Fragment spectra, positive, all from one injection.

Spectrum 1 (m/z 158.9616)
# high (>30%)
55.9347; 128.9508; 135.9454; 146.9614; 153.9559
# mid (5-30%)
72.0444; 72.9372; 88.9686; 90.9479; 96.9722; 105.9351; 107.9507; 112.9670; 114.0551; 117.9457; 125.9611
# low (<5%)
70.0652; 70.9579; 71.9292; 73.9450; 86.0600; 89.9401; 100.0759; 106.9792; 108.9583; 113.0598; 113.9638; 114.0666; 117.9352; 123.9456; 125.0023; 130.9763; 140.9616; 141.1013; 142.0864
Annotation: Likely inorganic or metal-containing ion. Eluted at 0.9 min.

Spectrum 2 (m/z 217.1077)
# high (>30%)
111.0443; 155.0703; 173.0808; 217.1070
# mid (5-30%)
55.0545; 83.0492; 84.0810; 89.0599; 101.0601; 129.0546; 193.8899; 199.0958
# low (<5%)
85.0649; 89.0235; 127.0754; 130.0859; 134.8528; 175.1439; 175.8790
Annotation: Tentatively Lactone G (AA-DEG), O=C1CCCCC(=O)OCCOCCO1 or a related isomer (C10H16O5, [M+H]+). Eluted at 1.0 min.
Peaks:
  m/z 55.0545 C4H7+
  m/z 83.0492 C5H7O+
  m/z 89.0599 C4H9O2+
  m/z 101.0601 C5H9O2+
  m/z 111.0443 C6H7O2+
  m/z 127.0754 C7H11O2+
  m/z 129.0546 C6H9O3+
  m/z 155.0703 C8H11O3+
  m/z 173.0808 C8H13O4+
  m/z 199.0958 C10H15O4+
  m/z 217.1070 precursor
Possible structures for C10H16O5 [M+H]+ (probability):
  0.31 Lactone G (AA-DEG), O=C1CCCCC(=O)OCCOCCO1
  0.69 none of these

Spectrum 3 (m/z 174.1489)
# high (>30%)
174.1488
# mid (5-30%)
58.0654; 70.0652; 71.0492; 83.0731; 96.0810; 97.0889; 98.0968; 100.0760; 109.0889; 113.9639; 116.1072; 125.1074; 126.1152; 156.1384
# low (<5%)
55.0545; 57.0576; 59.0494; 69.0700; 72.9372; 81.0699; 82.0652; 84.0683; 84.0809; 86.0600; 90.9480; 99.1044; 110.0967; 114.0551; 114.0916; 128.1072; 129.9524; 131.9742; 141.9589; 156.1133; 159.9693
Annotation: Likely formula C9H19NO2 ([M+H]+, ion C9H20NO2+). This scan alone may not settle the call. Eluted at 1.0 min.
Peaks:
  m/z 55.0545 C4H7+
  m/z 58.0654 C3H8N+
  m/z 59.0494 C3H7O+
  m/z 69.0700 C5H9+
  m/z 70.0652 C4H8N+
  m/z 71.0492 C4H7O+
  m/z 82.0652 C5H8N+
  m/z 84.0809 C5H10N+
  m/z 86.0600 C4H8NO+
  m/z 96.0810 C6H10N+
  m/z 98.0968 C6H12N+
  m/z 100.0760 C5H10NO+
  m/z 110.0967 C7H12N+
  m/z 114.0916 C6H12NO+
  m/z 116.1072 C6H14NO+
  m/z 128.1072 C7H14NO+
  m/z 156.1384 C9H18NO+
  m/z 174.1488 precursor
Possible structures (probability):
  0.19 Triisopropanolamine, CC(O)CN(CC(C)O)CC(C)O as [M+H-H2O]+
  0.06 1-(2,6-dimethylmorpholin-4-yl)propan-2-ol, CC(O)CN1CC(C)OC(C)C1 as [M+H]+
  0.75 none of these

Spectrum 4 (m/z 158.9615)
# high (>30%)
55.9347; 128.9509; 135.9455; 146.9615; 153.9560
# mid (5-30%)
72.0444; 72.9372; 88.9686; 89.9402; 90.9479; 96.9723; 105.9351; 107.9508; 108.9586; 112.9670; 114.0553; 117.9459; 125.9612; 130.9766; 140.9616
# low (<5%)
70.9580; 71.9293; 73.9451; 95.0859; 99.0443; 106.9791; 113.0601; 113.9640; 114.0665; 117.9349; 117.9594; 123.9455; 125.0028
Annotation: Likely inorganic or metal-containing ion. Eluted at 1.0 min.

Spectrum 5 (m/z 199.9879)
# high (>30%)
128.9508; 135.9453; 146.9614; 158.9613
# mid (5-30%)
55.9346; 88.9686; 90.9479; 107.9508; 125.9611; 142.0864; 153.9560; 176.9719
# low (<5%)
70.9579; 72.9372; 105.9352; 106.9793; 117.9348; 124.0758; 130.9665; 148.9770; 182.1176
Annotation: Likely inorganic or metal-containing ion. Eluted at 1.0 min.

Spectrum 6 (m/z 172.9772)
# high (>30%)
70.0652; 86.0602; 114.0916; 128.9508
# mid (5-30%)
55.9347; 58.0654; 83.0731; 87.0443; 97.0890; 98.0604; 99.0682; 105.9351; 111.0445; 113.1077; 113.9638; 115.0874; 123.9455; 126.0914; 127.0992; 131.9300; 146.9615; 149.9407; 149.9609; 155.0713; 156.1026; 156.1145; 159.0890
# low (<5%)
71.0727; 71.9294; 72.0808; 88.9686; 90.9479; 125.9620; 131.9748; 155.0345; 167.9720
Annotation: Reads as iron adduct ion (FeC4H7NO3+). This scan alone may not settle the call. Eluted at 1.1 min.

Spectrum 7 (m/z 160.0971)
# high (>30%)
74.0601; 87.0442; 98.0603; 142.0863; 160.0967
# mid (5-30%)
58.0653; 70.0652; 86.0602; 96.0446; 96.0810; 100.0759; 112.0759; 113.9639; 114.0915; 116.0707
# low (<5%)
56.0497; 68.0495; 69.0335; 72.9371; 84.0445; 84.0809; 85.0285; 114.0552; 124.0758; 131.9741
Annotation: [M+H-H2O]+ of C7H15NO4; probably CC(NCCCC(=O)O)C(O)O or a near isomer. Eluted at 1.1 min.
Peaks:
  m/z 58.0653 C3H8N+
  m/z 68.0495 C4H6N+
  m/z 69.0335 C4H5O+
  m/z 70.0652 C4H8N+
  m/z 74.0601 C3H8NO+
  m/z 84.0445 C4H6NO+
  m/z 86.0602 C4H8NO+
  m/z 87.0442 C4H7O2+
  m/z 96.0446 C5H6NO+
  m/z 96.0810 C6H10N+
  m/z 98.0603 C5H8NO+
  m/z 100.0759 C5H10NO+
  m/z 112.0759 C6H10NO+
  m/z 114.0915 C6H12NO+
  m/z 116.0707 C5H10NO2+
  m/z 124.0758 C7H10NO+
  m/z 142.0863 C7H12NO2+
  m/z 160.0967 precursor
Possible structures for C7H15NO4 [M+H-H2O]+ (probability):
  0.32 CC(NCCCC(=O)O)C(O)O
  0.68 none of these

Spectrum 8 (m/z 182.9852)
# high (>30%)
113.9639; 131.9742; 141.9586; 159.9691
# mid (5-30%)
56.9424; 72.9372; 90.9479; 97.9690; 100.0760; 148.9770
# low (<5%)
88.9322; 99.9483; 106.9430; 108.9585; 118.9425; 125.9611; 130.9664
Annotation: Likely inorganic or metal-containing ion. Eluted at 1.1 min.

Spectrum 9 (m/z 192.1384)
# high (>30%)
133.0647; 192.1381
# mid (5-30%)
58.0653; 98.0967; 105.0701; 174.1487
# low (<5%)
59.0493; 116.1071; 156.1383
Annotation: The ion is C12H18NO+. This scan alone may not settle the call. Eluted at 1.1 min.
Peaks:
  m/z 58.0653 C3H8N+
  m/z 98.0967 C6H12N+
  m/z 105.0701 C8H9+
  m/z 116.1071 C6H14NO+
  m/z 133.0647 C9H9O+
  m/z 192.1381 precursor
Possible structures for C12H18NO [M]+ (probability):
  0.42 (4-acetylphenyl)methyl-trimethylazanium, CC(=O)c1ccc(C[N+](C)(C)C)cc1
  0.05 trimethyl-(2-oxo-3-phenylpropyl)azanium, C[N+](C)(C)CC(=O)Cc1ccccc1
  0.05 trimethyl-(2-oxo-1-phenylpropyl)azanium, CC(=O)C(c1ccccc1)[N+](C)(C)C
  0.48 none of these

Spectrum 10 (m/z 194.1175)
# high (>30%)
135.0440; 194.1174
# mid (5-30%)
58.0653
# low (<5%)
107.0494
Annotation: Tentatively (4-carboxyphenyl)methyl-trimethylazanium, C[N+](C)(C)Cc1ccc(C(=O)O)cc1 or a related isomer (C11H16NO2, [M]+). Eluted at 1.2 min.
Peaks:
  m/z 58.0653 C3H8N+
  m/z 107.0494 C7H7O+
  m/z 135.0440 C8H7O2+
  m/z 194.1174 precursor
Possible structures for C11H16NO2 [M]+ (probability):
  0.35 (4-carboxyphenyl)methyl-trimethylazanium, C[N+](C)(C)Cc1ccc(C(=O)O)cc1
  0.06 (3-carboxyphenyl)methyl-trimethylazanium, C[N+](C)(C)Cc1cccc(C(=O)O)c1
  0.59 none of these

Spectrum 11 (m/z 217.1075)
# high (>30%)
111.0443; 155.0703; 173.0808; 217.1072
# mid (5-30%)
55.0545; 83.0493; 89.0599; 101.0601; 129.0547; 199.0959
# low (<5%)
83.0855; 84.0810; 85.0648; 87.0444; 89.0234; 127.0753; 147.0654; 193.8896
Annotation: Tentatively Lactone G (AA-DEG), O=C1CCCCC(=O)OCCOCCO1 or a related isomer (C10H16O5, [M+H]+). Eluted at 1.2 min.
Peaks:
  m/z 55.0545 C4H7+
  m/z 83.0493 C5H7O+
  m/z 89.0599 C4H9O2+
  m/z 101.0601 C5H9O2+
  m/z 111.0443 C6H7O2+
  m/z 127.0753 C7H11O2+
  m/z 129.0547 C6H9O3+
  m/z 155.0703 C8H11O3+
  m/z 173.0808 C8H13O4+
  m/z 199.0959 C10H15O4+
  m/z 217.1072 precursor
Possible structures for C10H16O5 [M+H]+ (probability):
  0.31 Lactone G (AA-DEG), O=C1CCCCC(=O)OCCOCCO1
  0.69 none of these

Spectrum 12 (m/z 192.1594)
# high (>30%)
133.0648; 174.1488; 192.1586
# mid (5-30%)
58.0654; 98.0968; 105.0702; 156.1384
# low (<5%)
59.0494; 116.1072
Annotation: The ion is C9H22NO3+. Eluted at 1.2 min.

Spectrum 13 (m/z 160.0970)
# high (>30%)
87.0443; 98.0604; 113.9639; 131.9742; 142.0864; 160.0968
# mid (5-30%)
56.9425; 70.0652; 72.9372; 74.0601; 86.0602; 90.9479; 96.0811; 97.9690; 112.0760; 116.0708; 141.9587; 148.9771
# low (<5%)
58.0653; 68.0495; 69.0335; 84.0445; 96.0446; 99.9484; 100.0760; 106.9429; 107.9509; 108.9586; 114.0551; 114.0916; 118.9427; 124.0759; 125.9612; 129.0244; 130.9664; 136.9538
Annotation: The ion is C7H14NO3+. This scan alone may not settle the call. Eluted at 1.2 min.

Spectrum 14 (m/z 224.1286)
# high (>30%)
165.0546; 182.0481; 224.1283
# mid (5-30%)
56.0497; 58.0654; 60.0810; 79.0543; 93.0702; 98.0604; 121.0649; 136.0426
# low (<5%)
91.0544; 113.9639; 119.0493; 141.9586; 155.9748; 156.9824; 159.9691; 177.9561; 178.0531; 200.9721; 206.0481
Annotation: The ion is C12H18NO3+. This scan alone may not settle the call. Eluted at 1.2 min.
Peaks:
  m/z 56.0497 C3H6N+
  m/z 58.0654 C3H8N+
  m/z 60.0810 C3H10N+
  m/z 79.0543 C6H7+
  m/z 91.0544 C7H7+
  m/z 93.0702 C7H9+
  m/z 98.0604 C5H8NO+
  m/z 119.0493 C8H7O+
  m/z 121.0649 C8H9O+
  m/z 165.0546 C9H9O3+
  m/z 224.1283 precursor

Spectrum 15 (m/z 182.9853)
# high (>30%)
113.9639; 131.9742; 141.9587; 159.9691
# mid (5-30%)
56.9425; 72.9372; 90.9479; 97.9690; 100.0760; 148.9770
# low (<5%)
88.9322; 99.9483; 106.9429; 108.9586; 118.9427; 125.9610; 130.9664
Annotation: Likely inorganic or metal-containing ion. Eluted at 1.2 min.

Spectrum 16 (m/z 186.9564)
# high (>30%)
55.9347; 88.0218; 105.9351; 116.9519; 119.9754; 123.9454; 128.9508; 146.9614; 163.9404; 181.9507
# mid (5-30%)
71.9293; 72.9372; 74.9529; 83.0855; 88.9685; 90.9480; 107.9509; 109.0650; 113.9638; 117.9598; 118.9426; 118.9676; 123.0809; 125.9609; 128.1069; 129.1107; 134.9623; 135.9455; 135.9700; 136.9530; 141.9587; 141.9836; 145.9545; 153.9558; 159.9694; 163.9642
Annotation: Likely inorganic or metal-containing ion. Eluted at 1.2 min.

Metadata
Organism listed for the study: Cyanobacteria
MS platform: Q Exactive
Preparation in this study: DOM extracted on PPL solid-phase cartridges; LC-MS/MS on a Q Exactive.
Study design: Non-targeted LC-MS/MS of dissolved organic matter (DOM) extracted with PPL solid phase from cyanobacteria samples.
Material: dissolved organic matter PPL extract
Extract: PPL solid phase extraction
Study: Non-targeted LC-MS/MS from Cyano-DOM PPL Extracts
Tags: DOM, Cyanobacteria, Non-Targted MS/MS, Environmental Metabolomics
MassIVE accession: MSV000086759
